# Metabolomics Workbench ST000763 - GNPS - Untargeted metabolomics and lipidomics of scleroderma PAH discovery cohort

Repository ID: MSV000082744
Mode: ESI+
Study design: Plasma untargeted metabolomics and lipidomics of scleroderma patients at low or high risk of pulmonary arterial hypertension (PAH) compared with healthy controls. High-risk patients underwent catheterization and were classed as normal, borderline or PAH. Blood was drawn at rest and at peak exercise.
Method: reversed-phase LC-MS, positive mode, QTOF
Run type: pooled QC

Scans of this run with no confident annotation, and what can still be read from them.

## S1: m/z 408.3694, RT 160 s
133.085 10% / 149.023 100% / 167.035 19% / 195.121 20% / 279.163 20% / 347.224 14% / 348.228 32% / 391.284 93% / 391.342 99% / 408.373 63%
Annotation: Neutral losses: NH3 to 391.342.

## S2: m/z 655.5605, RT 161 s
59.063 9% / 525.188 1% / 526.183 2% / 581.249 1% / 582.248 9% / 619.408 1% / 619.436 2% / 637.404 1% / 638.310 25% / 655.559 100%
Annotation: Ion formula C38H75N2O6+; adduct and structure open. This ion alone may not settle the call.

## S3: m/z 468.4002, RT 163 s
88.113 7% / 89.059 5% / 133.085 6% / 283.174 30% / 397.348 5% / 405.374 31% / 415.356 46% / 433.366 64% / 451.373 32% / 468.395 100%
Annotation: Neutral losses: NH3 to 451.373, H2O + NH3 to 433.366. By mass alone: 88.113 C5H14N+.

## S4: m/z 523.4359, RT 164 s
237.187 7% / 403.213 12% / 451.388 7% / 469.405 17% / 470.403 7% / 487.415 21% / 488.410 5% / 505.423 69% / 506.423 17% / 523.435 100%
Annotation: Ion formula probably C32H59O5+. This ion alone may not settle the call. (p = 0.55).
Peaks:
- 523.435: precursor
- 505.423: C32H57O4+ (H2O lost)
- 487.415: C32H55O3+ (2 H2O lost)
- 469.405: C32H53O2+ (3 H2O lost)

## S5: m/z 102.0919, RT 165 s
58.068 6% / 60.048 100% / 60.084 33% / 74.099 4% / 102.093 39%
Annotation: Ion formula probably C5H12NO+.

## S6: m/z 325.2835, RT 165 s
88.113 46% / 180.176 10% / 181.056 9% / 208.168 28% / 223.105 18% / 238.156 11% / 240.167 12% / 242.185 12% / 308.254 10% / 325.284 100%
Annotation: Ion formula probably C19H37N2O2+. A better scan would help confirm this.

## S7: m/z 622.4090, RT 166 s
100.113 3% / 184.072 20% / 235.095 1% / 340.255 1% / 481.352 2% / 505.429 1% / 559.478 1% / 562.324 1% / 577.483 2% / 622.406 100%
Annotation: Ion formula probably C31H61NO9P+. A better scan would help confirm this.

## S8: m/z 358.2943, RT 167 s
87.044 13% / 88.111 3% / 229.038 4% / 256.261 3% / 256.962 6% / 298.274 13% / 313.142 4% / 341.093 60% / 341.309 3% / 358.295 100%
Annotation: Neutral losses: C2H4O2 to 298.274. By mass alone: 87.044 C4H7O2+.

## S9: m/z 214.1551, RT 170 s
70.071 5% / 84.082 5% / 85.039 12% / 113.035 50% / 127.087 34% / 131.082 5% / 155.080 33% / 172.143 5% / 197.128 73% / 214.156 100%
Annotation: Ion formula probably C10H20N3O2+. (p = 0.74).
Peaks:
- 214.156: precursor
- 197.128: C10H17N2O2+ (NH3 lost)
- 131.082: C5H11N2O2+ (C5H9N lost)
- 127.087: C6H11N2O+ (C4H9NO lost)
- 113.035: C4H5N2O2+ (C6H15N lost)
- 85.039: C3H5N2O+ (C7H15NO lost)

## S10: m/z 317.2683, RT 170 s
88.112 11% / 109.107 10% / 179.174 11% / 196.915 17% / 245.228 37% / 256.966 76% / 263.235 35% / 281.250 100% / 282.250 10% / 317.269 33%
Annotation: Ion formula C18H37O4+; adduct and structure open. A better scan would help confirm this.

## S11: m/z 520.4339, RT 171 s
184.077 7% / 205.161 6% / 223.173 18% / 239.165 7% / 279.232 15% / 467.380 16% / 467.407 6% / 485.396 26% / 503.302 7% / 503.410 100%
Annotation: Neutral losses: NH3 to 503.410, H2O + NH3 to 485.396.

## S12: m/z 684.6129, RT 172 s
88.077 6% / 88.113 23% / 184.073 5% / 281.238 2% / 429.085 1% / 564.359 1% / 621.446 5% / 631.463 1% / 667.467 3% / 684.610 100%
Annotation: Ion formula probably C41H82NO6+. A better scan would help confirm this.

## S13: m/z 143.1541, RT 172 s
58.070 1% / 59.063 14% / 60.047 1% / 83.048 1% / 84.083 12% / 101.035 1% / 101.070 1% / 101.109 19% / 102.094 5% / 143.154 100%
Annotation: Ion formula probably C8H19N2+. This ion alone may not settle the call.

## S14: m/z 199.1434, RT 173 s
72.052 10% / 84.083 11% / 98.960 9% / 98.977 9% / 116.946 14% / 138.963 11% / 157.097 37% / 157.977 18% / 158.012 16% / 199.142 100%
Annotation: Neutral losses: C3H6 to 157.097.

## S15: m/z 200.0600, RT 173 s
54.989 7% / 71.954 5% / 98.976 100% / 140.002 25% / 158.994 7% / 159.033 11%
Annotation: Likely calcium adduct ion: CaC7H14NO3+. (p = 0.58)

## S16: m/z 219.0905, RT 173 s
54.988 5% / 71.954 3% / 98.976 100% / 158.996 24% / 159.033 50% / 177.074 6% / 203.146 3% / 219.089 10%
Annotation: Reads as metal adduct ion. (p = 0.71)

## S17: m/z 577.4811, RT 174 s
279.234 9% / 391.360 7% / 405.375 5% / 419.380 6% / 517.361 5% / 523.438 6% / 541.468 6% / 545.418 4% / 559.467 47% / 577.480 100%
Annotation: Ion formula probably C36H65O5+. A better scan would help confirm this.

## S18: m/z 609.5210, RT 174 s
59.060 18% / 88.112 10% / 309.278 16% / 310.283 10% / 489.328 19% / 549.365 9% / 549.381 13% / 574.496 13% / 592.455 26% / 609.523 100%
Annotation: Ion formula probably C36H69N2O5+. A better scan would help confirm this.

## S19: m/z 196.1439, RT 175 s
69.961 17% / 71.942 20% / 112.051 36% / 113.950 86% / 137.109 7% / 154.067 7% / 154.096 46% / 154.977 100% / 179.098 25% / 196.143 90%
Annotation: Ion formula probably C10H18N3O+. This ion alone may not settle the call. Much of the strong signal is not assigned to this ion.

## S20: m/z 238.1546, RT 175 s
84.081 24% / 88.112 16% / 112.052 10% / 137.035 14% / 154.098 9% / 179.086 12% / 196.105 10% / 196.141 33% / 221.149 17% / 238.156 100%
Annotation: Ion formula probably C12H20N3O2+. A better scan would help confirm this.

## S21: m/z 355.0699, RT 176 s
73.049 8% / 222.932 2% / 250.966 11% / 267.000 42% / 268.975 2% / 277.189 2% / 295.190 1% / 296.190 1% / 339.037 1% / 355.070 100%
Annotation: Reads as siloxane background ion. (p = 0.95)

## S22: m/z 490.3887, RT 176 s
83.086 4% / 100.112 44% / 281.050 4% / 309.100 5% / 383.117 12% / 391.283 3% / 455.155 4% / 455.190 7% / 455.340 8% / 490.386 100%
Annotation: Ion formula probably C30H52NO4+. A better scan would help confirm this. (p = 0.87).
Peaks:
- 490.386: precursor
- 391.283: C24H39O4+ (C6H13N lost)
- 100.112: C6H14N+
- 83.086: C6H11+

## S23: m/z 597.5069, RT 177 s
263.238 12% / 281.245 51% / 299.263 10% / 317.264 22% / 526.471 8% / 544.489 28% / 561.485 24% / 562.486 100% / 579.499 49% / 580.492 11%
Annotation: Neutral losses: H2O to 579.499, 2 H2O to 561.485.

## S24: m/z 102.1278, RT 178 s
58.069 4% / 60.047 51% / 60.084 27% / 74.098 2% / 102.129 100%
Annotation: Ion formula probably C6H16N+.

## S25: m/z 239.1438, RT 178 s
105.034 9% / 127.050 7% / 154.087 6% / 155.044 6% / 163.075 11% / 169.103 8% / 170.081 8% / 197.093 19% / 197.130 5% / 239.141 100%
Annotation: No confident match or formula.

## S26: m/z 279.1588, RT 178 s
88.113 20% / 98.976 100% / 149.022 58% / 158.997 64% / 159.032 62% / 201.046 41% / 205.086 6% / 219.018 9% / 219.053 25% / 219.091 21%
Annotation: Likely calcium adduct ion: CaC10H27N2O4+. (p = 0.73)

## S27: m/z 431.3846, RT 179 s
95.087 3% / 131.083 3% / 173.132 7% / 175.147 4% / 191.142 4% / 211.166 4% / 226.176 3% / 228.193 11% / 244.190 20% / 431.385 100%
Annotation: By mass alone: 173.132 C13H17+.

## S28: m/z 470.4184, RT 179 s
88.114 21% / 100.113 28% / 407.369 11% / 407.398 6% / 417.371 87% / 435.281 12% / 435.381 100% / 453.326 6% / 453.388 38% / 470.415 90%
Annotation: Neutral losses: H2O + NH3 to 435.381. By mass alone: 100.113 C6H14N+.

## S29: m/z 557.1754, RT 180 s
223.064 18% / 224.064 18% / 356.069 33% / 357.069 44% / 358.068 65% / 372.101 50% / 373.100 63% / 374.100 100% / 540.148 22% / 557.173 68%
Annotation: Neutral losses: NH3 to 540.148.

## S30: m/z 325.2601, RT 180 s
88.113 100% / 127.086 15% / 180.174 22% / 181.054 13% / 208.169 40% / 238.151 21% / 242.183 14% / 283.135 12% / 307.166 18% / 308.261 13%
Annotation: By mass alone: 88.113 C5H14N+.
